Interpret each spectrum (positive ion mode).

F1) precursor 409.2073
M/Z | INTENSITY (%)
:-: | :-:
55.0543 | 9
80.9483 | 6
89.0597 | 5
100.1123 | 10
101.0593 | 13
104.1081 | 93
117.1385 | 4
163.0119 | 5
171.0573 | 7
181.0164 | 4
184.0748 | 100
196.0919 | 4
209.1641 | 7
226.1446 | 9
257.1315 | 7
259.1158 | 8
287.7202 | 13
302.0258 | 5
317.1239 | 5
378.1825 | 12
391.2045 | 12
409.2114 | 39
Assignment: No confident match or formula. Retention 501 s.

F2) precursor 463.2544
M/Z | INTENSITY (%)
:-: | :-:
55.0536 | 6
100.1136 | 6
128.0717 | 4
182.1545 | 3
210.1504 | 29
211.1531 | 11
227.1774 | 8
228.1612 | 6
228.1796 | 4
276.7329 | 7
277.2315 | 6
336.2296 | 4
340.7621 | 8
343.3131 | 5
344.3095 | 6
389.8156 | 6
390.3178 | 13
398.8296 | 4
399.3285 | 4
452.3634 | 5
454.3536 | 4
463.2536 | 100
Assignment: Composition C20H40NaO10+; not identified further. Another ion of the same compound would help confirm this. Retention 620 s.

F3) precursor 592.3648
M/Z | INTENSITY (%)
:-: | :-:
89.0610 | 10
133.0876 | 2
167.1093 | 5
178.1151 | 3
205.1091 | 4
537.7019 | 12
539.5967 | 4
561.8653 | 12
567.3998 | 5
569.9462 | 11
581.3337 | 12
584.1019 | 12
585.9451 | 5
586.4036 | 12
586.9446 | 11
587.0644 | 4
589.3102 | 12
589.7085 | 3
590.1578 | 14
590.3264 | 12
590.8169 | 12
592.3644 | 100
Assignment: Tentative composition C26H55O14+. The selected precursor is its M+1 isotope peak. Retention 568 s.

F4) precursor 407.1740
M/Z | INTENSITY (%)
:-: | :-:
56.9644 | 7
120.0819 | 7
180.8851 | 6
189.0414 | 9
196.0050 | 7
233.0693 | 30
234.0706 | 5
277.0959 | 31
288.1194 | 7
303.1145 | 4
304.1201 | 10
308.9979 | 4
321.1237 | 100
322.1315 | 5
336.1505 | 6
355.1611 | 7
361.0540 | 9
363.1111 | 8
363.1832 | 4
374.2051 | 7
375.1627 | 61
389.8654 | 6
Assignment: Tentative composition C22H23N4O4+. Retention 465 s.
Annotated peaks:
120.0819 C8H10N+
189.0414 C8H5N4O2+
233.0693 C12H11NO4+•
303.1145 C19H15N2O2+
321.1237 C19H17N2O3+ loss of C3H6N2O
363.1111 C19H15N4O4+ loss of C3H8

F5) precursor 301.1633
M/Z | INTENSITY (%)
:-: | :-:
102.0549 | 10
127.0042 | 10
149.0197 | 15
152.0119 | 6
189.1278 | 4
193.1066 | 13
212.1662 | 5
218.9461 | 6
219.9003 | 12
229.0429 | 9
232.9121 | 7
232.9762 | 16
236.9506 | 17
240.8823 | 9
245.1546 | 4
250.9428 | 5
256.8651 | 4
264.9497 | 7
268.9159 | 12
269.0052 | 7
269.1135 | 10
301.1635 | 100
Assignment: Not annotated. Retention 518 s.

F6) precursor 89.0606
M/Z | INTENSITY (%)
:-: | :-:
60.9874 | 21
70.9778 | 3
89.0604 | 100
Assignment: Tentative composition C4H9O2+. A better scan would help confirm this. Retention 593 s.

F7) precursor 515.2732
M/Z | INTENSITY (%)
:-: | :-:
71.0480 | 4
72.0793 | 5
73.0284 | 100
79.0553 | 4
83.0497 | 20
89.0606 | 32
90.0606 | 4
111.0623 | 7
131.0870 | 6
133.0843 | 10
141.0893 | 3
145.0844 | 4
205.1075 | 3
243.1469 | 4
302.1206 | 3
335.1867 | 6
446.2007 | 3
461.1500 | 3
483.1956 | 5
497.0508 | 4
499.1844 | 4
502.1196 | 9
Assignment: C22H43O13+; most likely C22H42O13 as [M+H]+. No structure assigned. Retention 585 s.
Annotated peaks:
73.0284 C3H5O2+
79.0553 C6H7+
83.0497 C5H7O+
89.0606 C4H9O2+
335.1867 C19H27O5+
Ranked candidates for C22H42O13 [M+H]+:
O=C(O)CCOCCOCCOCCOCCOCCOCCOCCOCCOCCC(=O)O 43%
COC(=O)COCCOCCOCCOCCOCCOCCOCCOCCOCC(=O)OC 10%
COC(=O)COCCOCCOCCOCCOCCOCCOCCOCCOCCC(=O)O 7%
other 40%

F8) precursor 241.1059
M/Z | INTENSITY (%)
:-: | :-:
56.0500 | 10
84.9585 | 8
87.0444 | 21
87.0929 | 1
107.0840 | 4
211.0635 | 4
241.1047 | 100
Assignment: No confident match or formula. Retention 518 s.

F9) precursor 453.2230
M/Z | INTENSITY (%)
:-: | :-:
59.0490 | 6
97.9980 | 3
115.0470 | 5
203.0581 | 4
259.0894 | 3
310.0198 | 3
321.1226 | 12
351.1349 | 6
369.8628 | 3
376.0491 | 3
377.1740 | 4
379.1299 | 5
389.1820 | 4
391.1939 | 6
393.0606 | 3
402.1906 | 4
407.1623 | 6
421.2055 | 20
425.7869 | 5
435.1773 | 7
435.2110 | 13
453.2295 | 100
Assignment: Losses from the precursor: H2O to 435.2110. Retention 454 s.

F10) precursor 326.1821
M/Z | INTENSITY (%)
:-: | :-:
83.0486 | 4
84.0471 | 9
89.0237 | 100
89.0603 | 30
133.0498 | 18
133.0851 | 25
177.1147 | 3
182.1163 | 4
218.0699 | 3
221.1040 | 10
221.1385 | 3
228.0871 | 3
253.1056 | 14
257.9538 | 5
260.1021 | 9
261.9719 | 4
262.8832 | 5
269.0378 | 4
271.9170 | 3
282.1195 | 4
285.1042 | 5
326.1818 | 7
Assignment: Formula candidates: C13H28NO8+ 0.21. Retention 467 s.

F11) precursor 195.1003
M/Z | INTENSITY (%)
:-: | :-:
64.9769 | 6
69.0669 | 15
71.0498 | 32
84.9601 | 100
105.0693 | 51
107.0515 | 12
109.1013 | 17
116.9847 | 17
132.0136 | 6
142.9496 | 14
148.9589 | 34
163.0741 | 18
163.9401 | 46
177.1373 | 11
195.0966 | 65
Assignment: Losses from the precursor: CH4O to 163.0741. Retention 583 s.

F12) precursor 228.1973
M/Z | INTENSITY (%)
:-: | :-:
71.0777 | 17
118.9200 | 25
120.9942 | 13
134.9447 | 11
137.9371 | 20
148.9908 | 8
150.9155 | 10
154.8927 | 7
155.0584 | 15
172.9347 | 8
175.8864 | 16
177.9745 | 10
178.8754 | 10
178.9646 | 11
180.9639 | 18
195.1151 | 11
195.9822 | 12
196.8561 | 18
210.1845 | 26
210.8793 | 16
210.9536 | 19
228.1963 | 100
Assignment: Tentative composition C13H26NO2+. Much of the strong signal is not assigned to this ion. Retention 441 s.

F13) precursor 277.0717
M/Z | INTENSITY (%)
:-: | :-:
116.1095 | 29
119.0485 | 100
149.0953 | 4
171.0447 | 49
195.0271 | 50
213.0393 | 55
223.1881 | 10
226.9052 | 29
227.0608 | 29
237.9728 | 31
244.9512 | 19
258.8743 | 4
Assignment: Tentative composition C12H14NaO6+. Another ion of the same compound would help confirm this. Retention 541 s.
Annotated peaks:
119.0485 C8H7O+
171.0447 C11H7O2+
195.0271 C7H8NaO5+ loss of C5H6O
213.0393 C9H9O6+ loss of C3H5Na

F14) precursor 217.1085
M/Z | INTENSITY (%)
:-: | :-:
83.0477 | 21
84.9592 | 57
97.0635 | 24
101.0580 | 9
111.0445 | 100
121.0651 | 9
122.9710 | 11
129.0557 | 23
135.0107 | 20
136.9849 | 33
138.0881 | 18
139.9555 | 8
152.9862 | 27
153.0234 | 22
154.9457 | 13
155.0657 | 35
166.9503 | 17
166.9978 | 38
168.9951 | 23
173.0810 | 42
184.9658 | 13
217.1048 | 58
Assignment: Not annotated. Retention 497 s.

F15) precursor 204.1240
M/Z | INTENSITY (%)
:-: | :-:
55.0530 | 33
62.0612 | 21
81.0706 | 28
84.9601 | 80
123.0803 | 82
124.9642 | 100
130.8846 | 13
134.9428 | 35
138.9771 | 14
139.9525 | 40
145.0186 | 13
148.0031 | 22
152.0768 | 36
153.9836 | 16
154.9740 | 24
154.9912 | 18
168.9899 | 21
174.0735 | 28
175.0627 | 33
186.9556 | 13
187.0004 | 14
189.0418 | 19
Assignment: Tentative composition C9H18NO4+. Much of the strong signal is not assigned to this ion. Retention 448 s.

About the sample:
Organism: Mus musculus
Mass spectrometer: 6545 Q-TOF LC/MS
Material: bronchoalveolar lavage fluid
Extract: chloroform-methanol-water (1:3:1)
Latitude and longitude as deposited: 40.00 N, 83.02 W
Treatment: sham (no EV treatment)
Health: ARDS model
Data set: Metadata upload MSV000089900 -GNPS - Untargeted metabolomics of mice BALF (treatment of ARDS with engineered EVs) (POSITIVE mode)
